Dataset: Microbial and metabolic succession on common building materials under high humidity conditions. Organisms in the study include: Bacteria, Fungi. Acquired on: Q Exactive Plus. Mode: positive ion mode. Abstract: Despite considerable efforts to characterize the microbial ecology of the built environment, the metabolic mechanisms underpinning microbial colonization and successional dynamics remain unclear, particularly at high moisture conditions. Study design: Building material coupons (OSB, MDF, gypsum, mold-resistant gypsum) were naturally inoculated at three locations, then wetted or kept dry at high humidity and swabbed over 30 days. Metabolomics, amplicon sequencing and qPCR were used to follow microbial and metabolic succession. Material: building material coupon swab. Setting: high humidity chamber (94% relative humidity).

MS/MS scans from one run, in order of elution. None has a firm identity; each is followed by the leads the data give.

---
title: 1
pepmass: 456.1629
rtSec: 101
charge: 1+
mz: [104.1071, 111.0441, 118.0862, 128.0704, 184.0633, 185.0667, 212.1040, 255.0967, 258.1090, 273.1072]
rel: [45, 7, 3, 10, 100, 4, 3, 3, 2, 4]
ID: Fragments with one fitting formula: 128.0704 C6H10NO2+, 111.0441 C6H7O2+, 104.1071 C5H14NO+.

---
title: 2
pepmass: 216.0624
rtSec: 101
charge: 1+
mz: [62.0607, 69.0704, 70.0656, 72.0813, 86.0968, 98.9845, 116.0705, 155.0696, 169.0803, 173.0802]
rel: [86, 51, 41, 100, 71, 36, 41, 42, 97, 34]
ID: Likely glycerol-3-phosphoethanolamine, NCCOP(=O)(O)OCC(O)CO (C5H14NO6P, [M+H]+). A better scan would help confirm this.
Ranked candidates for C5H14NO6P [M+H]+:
- glycerol-3-phosphoethanolamine, NCCOP(=O)(O)OCC(O)CO, p=79%
- something else, p=21%

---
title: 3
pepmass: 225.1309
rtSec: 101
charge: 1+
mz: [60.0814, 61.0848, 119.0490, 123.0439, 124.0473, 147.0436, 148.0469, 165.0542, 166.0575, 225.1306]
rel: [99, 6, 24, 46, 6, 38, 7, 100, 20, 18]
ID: Ion formula probably C12H18NO3+. The selected precursor is its M+1 isotope peak.

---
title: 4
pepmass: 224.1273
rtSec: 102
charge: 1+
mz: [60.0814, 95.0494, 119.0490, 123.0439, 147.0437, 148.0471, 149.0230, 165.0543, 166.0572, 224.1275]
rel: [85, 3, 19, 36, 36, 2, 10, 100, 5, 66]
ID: Mass differences fit C3H9N to 165.0543. Fragments: 165.0543 C9H9O3+, 60.0814 C3H10N+. Ion formula probably C12H18NO3+.

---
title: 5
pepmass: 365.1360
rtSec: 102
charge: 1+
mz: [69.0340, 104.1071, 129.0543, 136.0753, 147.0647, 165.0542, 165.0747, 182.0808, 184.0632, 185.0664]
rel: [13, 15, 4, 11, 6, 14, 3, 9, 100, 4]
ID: Fragments with one fitting formula: 104.1071 C5H14NO+, 69.0340 C4H5O+.

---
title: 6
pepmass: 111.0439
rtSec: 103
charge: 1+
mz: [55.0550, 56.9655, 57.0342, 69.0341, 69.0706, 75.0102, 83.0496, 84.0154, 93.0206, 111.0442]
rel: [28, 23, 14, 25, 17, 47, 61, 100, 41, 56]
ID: Mass differences fit CO to 83.0496, C2H2O to 69.0341. Fragments: 83.0496 C5H7O+, 69.0341 C4H5O+, 57.0342 C3H5O+, 55.0550 C4H7+. Composition C6H7O2+; not identified further. Some main peaks are unassigned, so the spectrum may be mixed.

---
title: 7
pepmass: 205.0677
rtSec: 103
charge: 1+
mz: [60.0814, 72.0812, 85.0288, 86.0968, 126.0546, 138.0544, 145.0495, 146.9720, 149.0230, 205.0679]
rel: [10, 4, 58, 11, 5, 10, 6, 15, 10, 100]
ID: No confident match or formula.

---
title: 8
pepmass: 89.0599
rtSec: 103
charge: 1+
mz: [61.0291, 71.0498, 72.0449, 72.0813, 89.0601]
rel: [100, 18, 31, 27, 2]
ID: Mass differences fit H2O to 71.0498, C2H4 to 61.0291. Likely formula C4H8O2 ([M+H]+, ion C4H9O2+).
Ranked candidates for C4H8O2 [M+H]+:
- Ethyl acetate, CCOC(C)=O, p=35%
- 2-methoxy-3-methyloxirane, COC1OC1C, p=5%
- 2-methyloxetan-2-ol, CC1(O)CCO1, p=4%
- something else, p=56%
